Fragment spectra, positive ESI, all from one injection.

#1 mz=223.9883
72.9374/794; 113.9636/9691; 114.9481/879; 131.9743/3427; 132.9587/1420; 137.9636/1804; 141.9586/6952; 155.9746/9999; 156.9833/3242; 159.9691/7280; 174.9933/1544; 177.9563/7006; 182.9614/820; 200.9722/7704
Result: Reads as inorganic or metal-containing ion. Estimated probability 0.80. Elutes at 472 s.

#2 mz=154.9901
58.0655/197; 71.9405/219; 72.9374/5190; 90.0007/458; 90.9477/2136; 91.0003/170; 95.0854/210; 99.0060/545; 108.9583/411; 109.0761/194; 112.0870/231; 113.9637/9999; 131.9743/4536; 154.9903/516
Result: Reads as inorganic or metal-containing ion. Estimated probability 0.80. Elutes at 466 s.

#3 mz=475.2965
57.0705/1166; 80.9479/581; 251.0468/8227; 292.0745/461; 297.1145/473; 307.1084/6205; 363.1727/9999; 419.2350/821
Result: Tentatively bis(2,4-ditert-butylphenyl) hydrogen phosphate, CC(C)(C)c1ccc(OP(=O)(O)Oc2ccc(C(C)(C)C)cc2C(C)(C)C)c(C(C)(C)C)c1 (C28H43O4P, [M+H]+). Likely class: Organic phosphoric acids and derivatives. Estimated probability 0.59. Elutes at 457 s.
Peaks:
m/z 57.0705 C4H9+
m/z 251.0468 C12H12O4P+
m/z 307.1084 C16H20O4P+
m/z 363.1727 C20H28O4P+
m/z 419.2350 C24H36O4P+
Chance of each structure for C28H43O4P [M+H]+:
bis(2,4-ditert-butylphenyl) hydrogen phosphate, CC(C)(C)c1ccc(OP(=O)(O)Oc2ccc(C(C)(C)C)cc2C(C)(C)C)c(C(C)(C)C)c1 (59%)
something else (41%)

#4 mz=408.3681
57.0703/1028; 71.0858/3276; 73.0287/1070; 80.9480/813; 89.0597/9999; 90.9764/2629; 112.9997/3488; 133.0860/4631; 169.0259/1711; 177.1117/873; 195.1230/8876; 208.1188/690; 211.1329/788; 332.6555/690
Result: Best ion formula, uncertain: C22H50NO5+. Estimated probability 0.66. Elutes at 464 s.
Peaks:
m/z 57.0703 C4H9+
m/z 71.0858 C5H11+
m/z 73.0287 C3H5O2+
m/z 195.1230 C8H19O5+
Chance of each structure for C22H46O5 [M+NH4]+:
2-[2-[2-(2-tetradecoxyethoxy)ethoxy]ethoxy]ethanol, CCCCCCCCCCCCCCOCCOCCOCCOCCO (28%)
CCCCCCCCCCCCC(C)OCCOCCOCCOCCO (in silico) (3%)
something else (69%)

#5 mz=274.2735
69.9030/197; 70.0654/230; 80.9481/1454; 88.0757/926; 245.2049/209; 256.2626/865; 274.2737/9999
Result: Ion formula C16H36NO2+; adduct and structure open. Likely class: Fatty Acyls. Estimated probability 0.99. Elutes at 463 s.
Peaks:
m/z 256.2626 C16H34NO+
m/z 274.2737 C16H36NO2+ precursor

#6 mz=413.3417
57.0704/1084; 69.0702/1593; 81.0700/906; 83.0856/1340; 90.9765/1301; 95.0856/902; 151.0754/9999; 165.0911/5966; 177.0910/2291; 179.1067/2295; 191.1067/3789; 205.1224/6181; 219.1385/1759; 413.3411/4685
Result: [M+H]+ of C28H44O2; a weak lead is CC(C)=CCCC(C)CCCC(C)=CCCC1(C)CCc2cc(O)c(C)c(C)c2O1 or something close to it. Likely class: Prenol lipids. Estimated probability 0.52. Elutes at 459 s.
Peaks:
m/z 57.0704 C4H9+
m/z 69.0702 C5H9+
m/z 81.0700 C6H9+
m/z 83.0856 C6H11+
m/z 95.0856 C7H11+
m/z 151.0754 C9H11O2+
m/z 165.0911 C10H13O2+
m/z 177.0910 C11H13O2+
m/z 179.1067 C11H15O2+
m/z 191.1067 C12H15O2+
m/z 205.1224 C13H17O2+
m/z 219.1385 C14H19O2+
m/z 413.3411 C28H45O2+ precursor
Chance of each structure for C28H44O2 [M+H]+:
CC(C)=CCCC(C)CCCC(C)=CCCC1(C)CCc2cc(O)c(C)c(C)c2O1 (37%)
CC(=CCCC1(C)CCc2c(C)c(O)cc(C)c2O1)CCC=C(C)CCCC(C)C (20%)
C=CC(C(C)CCC=C(C)CCCC(C)C)C1(C)CCc2c(C)c(O)cc(C)c2O1 (3%)
something else (40%)

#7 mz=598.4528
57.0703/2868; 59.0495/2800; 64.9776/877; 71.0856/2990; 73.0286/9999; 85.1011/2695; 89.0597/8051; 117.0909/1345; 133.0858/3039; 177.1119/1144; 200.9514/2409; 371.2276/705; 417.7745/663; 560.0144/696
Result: Ion C30H64NO10+, likely [M+NH4]+ of C30H60O10; structure open. This scan alone may not settle the call. Estimated probability 0.89. Elutes at 469 s.
Peaks:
m/z 57.0703 C4H9+
m/z 59.0495 C3H7O+
m/z 71.0856 C5H11+
m/z 73.0286 C3H5O2+
m/z 85.1011 C6H13+
m/z 89.0597 C4H9O2+
m/z 117.0909 C6H13O2+
m/z 133.0858 C6H13O3+
m/z 177.1119 C8H17O4+
m/z 371.2276 C16H35O9+

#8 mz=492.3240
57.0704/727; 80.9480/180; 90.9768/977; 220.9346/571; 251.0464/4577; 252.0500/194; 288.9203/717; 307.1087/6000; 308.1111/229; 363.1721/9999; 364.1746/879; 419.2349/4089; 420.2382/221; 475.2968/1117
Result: Tentatively bis(2,4-ditert-butylphenyl) hydrogen phosphate, CC(C)(C)c1ccc(OP(=O)(O)Oc2ccc(C(C)(C)C)cc2C(C)(C)C)c(C(C)(C)C)c1 (C28H43O4P, [M+NH4]+). Likely class: Organic phosphoric acids and derivatives. Estimated probability 0.64. Elutes at 460 s.
Peaks:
m/z 57.0704 C4H9+
m/z 251.0464 C12H12O4P+
m/z 307.1087 C16H20O4P+
m/z 363.1721 C20H28O4P+
m/z 419.2349 C24H36O4P+
m/z 475.2968 C28H44O4P+
Chance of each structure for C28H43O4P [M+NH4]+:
bis(2,4-ditert-butylphenyl) hydrogen phosphate, CC(C)(C)c1ccc(OP(=O)(O)Oc2ccc(C(C)(C)C)cc2C(C)(C)C)c(C(C)(C)C)c1 (64%)
bis(2,6-ditert-butylphenyl) hydrogen phosphate, CC(C)(C)c1cccc(C(C)(C)C)c1OP(=O)(O)Oc1c(C(C)(C)C)cccc1C(C)(C)C (4%)
bis(3,5-ditert-butylphenyl) hydrogen phosphate, CC(C)(C)c1cc(OP(=O)(O)Oc2cc(C(C)(C)C)cc(C(C)(C)C)c2)cc(C(C)(C)C)c1 (3%)
something else (29%)

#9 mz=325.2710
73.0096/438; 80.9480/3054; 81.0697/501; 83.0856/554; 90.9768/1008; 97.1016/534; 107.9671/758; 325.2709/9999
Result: Low-mass fragments fit 97.1016 C7H13+, 83.0856 C6H11+, 81.0697 C6H9+. No confident formula. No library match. Elutes at 472 s.

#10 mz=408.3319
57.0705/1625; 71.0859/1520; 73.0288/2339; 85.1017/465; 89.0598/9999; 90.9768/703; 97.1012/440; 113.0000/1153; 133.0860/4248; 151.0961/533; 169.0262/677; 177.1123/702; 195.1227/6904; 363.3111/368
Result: [M+NH4]+ of C21H42O6; a weak lead is 2-[2-[2-(2-dodecoxyethoxy)ethoxy]ethoxy]ethyl formate, CCCCCCCCCCCCOCCOCCOCCOCCOC=O or something close to it. Likely class: Carboxylic acids and derivatives. Estimated probability 0.69. Elutes at 462 s.
Peaks:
m/z 57.0705 C4H9+
m/z 71.0859 C5H11+
m/z 73.0288 C3H5O2+
m/z 85.1017 C6H13+
m/z 97.1012 C7H13+
m/z 151.0961 C6H15O4+
m/z 195.1227 C8H19O5+
Chance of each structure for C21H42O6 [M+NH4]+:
2-[2-[2-(2-dodecoxyethoxy)ethoxy]ethoxy]ethyl formate, CCCCCCCCCCCCOCCOCCOCCOCCOC=O (69%)
something else (31%)

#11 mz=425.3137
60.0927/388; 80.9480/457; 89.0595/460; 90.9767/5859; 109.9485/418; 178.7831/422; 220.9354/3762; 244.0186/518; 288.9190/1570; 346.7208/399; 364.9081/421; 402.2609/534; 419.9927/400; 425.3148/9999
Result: Ion formula C25H42N2NaO2+; adduct and structure open. Another ion of the same compound would help confirm this. Some main peaks are unassigned, so the spectrum may be mixed. Elutes at 475 s.

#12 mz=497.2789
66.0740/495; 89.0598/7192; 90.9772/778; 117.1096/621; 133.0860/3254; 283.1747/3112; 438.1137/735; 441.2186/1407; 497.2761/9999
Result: Low-mass fragments fit 133.0860 C6H13O3+, 89.0598 C4H9O2+. No confident formula. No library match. Elutes at 461 s.

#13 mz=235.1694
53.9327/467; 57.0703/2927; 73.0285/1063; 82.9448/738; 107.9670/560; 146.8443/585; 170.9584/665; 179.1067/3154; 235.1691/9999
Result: Tentatively 3,5-Ditert-butyl-4-hydroxybenzaldehyde, CC(C)(C)c1cc(C=O)cc(C(C)(C)C)c1O (C15H22O2, [M+H]+). Estimated probability 0.66. Elutes at 457 s.
Peaks:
m/z 57.0703 C4H9+
m/z 73.0285 C3H5O2+
m/z 179.1067 C11H15O2+
m/z 235.1691 C15H23O2+ precursor
Chance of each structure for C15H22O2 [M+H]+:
3,5-Ditert-butyl-4-hydroxybenzaldehyde, CC(C)(C)c1cc(C=O)cc(C(C)(C)C)c1O (66%)
3,5-Di-tert-butylsalicylaldehyde, CC(C)(C)c1cc(C=O)c(O)c(C(C)(C)C)c1 (19%)
3,5-Di-tert-butylbenzoic acid, CC(C)(C)c1cc(C(=O)O)cc(C(C)(C)C)c1 (3%)
something else (12%)

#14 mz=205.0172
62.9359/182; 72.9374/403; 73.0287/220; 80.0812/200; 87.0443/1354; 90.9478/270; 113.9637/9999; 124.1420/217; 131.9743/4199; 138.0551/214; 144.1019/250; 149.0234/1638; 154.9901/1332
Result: Reads as inorganic or metal-containing ion. Estimated probability 0.80. Elutes at 459 s.

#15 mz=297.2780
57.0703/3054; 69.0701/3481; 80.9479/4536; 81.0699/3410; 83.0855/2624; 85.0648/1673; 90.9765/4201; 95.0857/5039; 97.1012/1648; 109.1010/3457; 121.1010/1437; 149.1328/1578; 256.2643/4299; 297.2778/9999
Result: Ion C19H37O2+, likely [M+H]+ of C19H36O2; structure open. Estimated probability 0.73. Elutes at 467 s.
Peaks:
m/z 57.0703 C4H9+
m/z 69.0701 C5H9+
m/z 81.0699 C6H9+
m/z 83.0855 C6H11+
m/z 85.0648 C5H9O+
m/z 95.0857 C7H11+
m/z 97.1012 C7H13+
m/z 109.1010 C8H13+
m/z 121.1010 C9H13+
m/z 149.1328 C11H17+
m/z 297.2778 C19H37O2+ precursor

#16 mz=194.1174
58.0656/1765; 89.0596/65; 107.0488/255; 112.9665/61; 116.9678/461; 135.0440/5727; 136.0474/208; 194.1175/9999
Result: Tentatively (4-carboxyphenyl)methyl-trimethylazanium, C[N+](C)(C)Cc1ccc(C(=O)O)cc1 (C11H16NO2, [M]+). Estimated probability 0.58. Elutes at 473 s.
Peaks:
m/z 58.0656 C3H8N+
m/z 107.0488 C7H7O+
m/z 135.0440 C8H7O2+
m/z 194.1175 C11H16NO2+ precursor
Chance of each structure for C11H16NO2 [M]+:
(4-carboxyphenyl)methyl-trimethylazanium, C[N+](C)(C)Cc1ccc(C(=O)O)cc1 (58%)
(3-carboxyphenyl)methyl-trimethylazanium, C[N+](C)(C)Cc1cccc(C(=O)O)c1 (6%)
something else (36%)

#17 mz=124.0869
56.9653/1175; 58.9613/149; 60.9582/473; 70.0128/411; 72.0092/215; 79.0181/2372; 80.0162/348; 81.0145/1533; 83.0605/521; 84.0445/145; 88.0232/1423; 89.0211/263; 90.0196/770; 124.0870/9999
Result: Best ion formula, uncertain: C6H10N3+. Elutes at 455 s.

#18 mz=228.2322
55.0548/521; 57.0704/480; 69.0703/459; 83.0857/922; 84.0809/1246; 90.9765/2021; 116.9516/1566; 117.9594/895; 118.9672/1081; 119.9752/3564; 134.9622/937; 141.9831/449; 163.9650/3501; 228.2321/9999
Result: Ion C14H30NO+, likely [M+H]+ of C14H29NO; structure open. Some main peaks are unassigned, so the spectrum may be mixed. Elutes at 462 s.

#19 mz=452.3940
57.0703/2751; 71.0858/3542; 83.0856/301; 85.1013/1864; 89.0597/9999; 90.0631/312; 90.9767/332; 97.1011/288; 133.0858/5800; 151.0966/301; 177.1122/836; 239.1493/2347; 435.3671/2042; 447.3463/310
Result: [M+NH4]+ of C24H50O6; a weak lead is CCCCCCCCCCCCCCOCCOCCOCCOCCOCCO or something close to it. Likely class: Organooxygen compounds. Estimated probability 0.55. Elutes at 467 s.
Peaks:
m/z 57.0703 C4H9+
m/z 71.0858 C5H11+
m/z 85.1013 C6H13+
m/z 239.1493 C10H23O6+
m/z 435.3671 C24H51O6+
Chance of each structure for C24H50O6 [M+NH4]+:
CCCCCCCCCCCCCCOCCOCCOCCOCCOCCO (55%)
something else (45%)

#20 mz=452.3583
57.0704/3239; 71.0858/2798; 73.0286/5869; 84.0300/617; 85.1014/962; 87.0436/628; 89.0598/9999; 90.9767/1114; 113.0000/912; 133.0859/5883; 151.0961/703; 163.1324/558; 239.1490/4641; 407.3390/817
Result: Ion C23H50NO7+, likely [M+NH4]+ of C23H46O7; structure open. Likely class: Carboxylic acids and derivatives. Estimated probability 0.86. Elutes at 458 s.
Peaks:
m/z 57.0704 C4H9+
m/z 71.0858 C5H11+
m/z 73.0286 C3H5O2+
m/z 85.1014 C6H13+
m/z 87.0436 C4H7O2+
m/z 89.0598 C4H9O2+
m/z 133.0859 C6H13O3+
m/z 151.0961 C6H15O4+
m/z 163.1324 C8H19O3+
m/z 239.1490 C10H23O6+
Chance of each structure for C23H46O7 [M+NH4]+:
CCCCCCCCCCCCOCCOCCOCCOCCOCCOC=O (in silico) (9%)
C=CCCCCCCCCCOCCOCCOCCOCCOCCOCCO (7%)
something else (84%)

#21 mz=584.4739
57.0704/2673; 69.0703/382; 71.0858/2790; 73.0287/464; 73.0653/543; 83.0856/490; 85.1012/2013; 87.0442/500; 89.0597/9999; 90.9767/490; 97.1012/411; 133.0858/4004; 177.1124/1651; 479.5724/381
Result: [M+NH4]+ of C30H62O9; a weak lead is CCCCCCCCCCCCCCOCCOCCOCCOCCOCCOCCOCCOCCO or something close to it. Likely class: Organooxygen compounds. Estimated probability 0.61. Elutes at 463 s.
Peaks:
m/z 57.0704 C4H9+
m/z 71.0858 C5H11+
m/z 73.0287 C3H5O2+
m/z 73.0653 C4H9O+
m/z 83.0856 C6H11+
m/z 85.1012 C6H13+
m/z 87.0442 C4H7O2+
m/z 89.0597 C4H9O2+
m/z 97.1012 C7H13+
m/z 133.0858 C6H13O3+
m/z 177.1124 C8H17O4+
Chance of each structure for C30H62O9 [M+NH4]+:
CCCCCCCCCCCCCCOCCOCCOCCOCCOCCOCCOCCOCCO (61%)
something else (39%)

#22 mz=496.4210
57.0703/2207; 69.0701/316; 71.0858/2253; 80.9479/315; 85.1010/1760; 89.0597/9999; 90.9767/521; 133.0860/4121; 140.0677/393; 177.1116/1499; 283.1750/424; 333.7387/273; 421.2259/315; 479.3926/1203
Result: [M+NH4]+ of C26H54O7; a weak lead is 3,6,9,12,15,18-Hexaoxadotriacontan-1-ol, CCCCCCCCCCCCCCOCCOCCOCCOCCOCCOCCO or something close to it. Likely class: Organooxygen compounds. Estimated probability 0.58. Elutes at 465 s.
Peaks:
m/z 57.0703 C4H9+
m/z 71.0858 C5H11+
m/z 85.1010 C6H13+
m/z 283.1750 C12H27O7+
m/z 479.3926 C26H55O7+
Chance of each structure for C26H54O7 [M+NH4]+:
3,6,9,12,15,18-Hexaoxadotriacontan-1-ol, CCCCCCCCCCCCCCOCCOCCOCCOCCOCCOCCO (58%)
something else (42%)

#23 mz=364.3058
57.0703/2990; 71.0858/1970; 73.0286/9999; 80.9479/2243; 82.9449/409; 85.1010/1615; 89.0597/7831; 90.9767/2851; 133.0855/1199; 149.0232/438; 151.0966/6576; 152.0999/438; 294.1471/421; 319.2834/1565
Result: Likely 2-[2-(2-dodecoxyethoxy)ethoxy]ethyl formate, CCCCCCCCCCCCOCCOCCOCCOC=O or a close isomer (C19H38O5, [M+NH4]+). Likely class: Carboxylic acids and derivatives. Estimated probability 0.72. Elutes at 465 s.
Peaks:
m/z 57.0703 C4H9+
m/z 71.0858 C5H11+
m/z 73.0286 C3H5O2+
m/z 85.1010 C6H13+
m/z 151.0966 C6H15O4+
m/z 319.2834 C18H39O4+
Chance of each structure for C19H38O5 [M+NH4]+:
2-[2-(2-dodecoxyethoxy)ethoxy]ethyl formate, CCCCCCCCCCCCOCCOCCOCCOC=O (72%)
something else (28%)

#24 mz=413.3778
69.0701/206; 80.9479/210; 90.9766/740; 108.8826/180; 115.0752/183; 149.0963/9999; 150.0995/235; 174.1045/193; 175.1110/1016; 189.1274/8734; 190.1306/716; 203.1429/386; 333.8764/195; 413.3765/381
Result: [M+H-H2O]+ of C29H50O2; a weak lead is alpha-Tocopherol, Cc1c(C)c2c(c(C)c1O)CCC(C)(CCCC(C)CCCC(C)CCCC(C)C)O2 or something close to it. Likely class: Prenol lipids. Estimated probability 0.61. Elutes at 463 s.
Peaks:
m/z 149.0963 C10H13O+
m/z 175.1110 C12H15O+
m/z 189.1274 C13H17O+
m/z 413.3765 C29H49O+ precursor
Chance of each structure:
alpha-Tocopherol, Cc1c(C)c2c(c(C)c1O)CCC(C)(CCCC(C)CCCC(C)CCCC(C)C)O2 as [M+H-H2O]+ (61%)
2,5,7,8-tetramethyl-2-(4,8,12-trimethyltridecyl)chromene, Cc1cc(C)c2c(c1C)OC(C)(CCCC(C)CCCC(C)CCCC(C)C)C=C2 as [M+H]+ (in silico) (4%)
2-hexadecyl-2,5,7,8-tetramethyl-3,4-dihydrochromen-6-ol, CCCCCCCCCCCCCCCCC1(C)CCc2c(C)c(O)c(C)c(C)c2O1 as [M+H-H2O]+ (3%)
Cc1cc(C)c2c(c1C)OC(C)(CCCC(C)CCCC(C)CCCC(C)C)C(O)C2 as [M+H-H2O]+ (3%)
Cc1c(C)c2c(c(C)c1O)CC(C)(CCCC(C)CCCC(C)CCCC(C)C)OC2 as [M+H-H2O]+ (3%)
something else (26%)

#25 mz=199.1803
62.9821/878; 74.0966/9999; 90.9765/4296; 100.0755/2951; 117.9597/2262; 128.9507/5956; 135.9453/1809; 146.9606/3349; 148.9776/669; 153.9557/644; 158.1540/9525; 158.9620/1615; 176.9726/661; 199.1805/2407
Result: Best ion formula, uncertain: C11H23N2O+. Estimated probability 0.64. Elutes at 471 s.
Peaks:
m/z 74.0966 C4H12N+
m/z 100.0755 C5H10NO+
m/z 158.1540 C9H20NO+
m/z 199.1805 C11H23N2O+ precursor

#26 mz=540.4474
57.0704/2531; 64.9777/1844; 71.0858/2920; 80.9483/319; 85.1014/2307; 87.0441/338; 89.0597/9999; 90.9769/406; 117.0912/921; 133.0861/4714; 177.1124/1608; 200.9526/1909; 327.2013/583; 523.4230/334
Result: [M+NH4]+ of C28H58O8; a weak lead is CCCCCCCCCCCCCCOCCOCCOCCOCCOCCOCCOCCO or something close to it. Estimated probability 0.62. Elutes at 464 s.
Peaks:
m/z 57.0704 C4H9+
m/z 71.0858 C5H11+
m/z 85.1014 C6H13+
m/z 117.0912 C6H13O2+
m/z 327.2013 C14H31O8+
Chance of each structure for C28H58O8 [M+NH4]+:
CCCCCCCCCCCCCCOCCOCCOCCOCCOCCOCCOCCO (62%)
something else (38%)

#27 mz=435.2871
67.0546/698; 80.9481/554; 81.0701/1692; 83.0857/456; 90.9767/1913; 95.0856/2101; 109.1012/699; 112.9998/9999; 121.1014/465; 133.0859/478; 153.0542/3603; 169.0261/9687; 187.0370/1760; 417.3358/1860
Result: Ion C22H44O6P+, likely [M+H]+ of C22H43O6P; structure open. This scan alone may not settle the call. Estimated probability 0.90. Elutes at 461 s.
Peaks:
m/z 67.0546 C5H7+
m/z 81.0701 C6H9+
m/z 83.0857 C6H11+
m/z 95.0856 C7H11+
m/z 109.1012 C8H13+
m/z 112.9998 CH6O4P+
m/z 121.1014 C9H13+
m/z 153.0542 C8H9O3+
m/z 169.0261 C4H10O5P+
m/z 187.0370 C4H12O6P+
Chance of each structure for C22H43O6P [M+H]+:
CCCCCCCCC=CCCCCCCC=COCC(O)COP(=O)(O)OC (in silico) (12%)
something else (88%)

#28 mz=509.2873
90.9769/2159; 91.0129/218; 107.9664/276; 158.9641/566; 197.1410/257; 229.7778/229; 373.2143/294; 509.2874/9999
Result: Best ion formula, uncertain: C29H42NaO6+. Another ion of the same compound would help confirm this. Elutes at 458 s.

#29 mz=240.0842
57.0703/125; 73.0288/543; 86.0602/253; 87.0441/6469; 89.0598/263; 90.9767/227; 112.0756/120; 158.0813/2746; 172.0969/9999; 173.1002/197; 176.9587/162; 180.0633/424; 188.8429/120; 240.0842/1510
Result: Best ion formula, uncertain: C9H15NNaO5+. Another ion of the same compound would help confirm this. Estimated probability 0.88. Elutes at 460 s.
Peaks:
m/z 73.0288 C3H5O2+
m/z 87.0441 C4H7O2+
m/z 158.0813 C7H12NO3+
m/z 172.0969 C8H14NO3+
m/z 180.0633 C7H11NNaO3+
m/z 240.0842 C9H15NNaO5+ precursor

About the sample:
Organism: Mus musculus
Acquired on: Q Exactive
Preparation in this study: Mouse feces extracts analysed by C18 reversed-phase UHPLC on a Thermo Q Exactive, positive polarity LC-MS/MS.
This injection: medium: low-fat diet; material: feces; genotype: wild type
Study: SEED - Fpr1
Keywords: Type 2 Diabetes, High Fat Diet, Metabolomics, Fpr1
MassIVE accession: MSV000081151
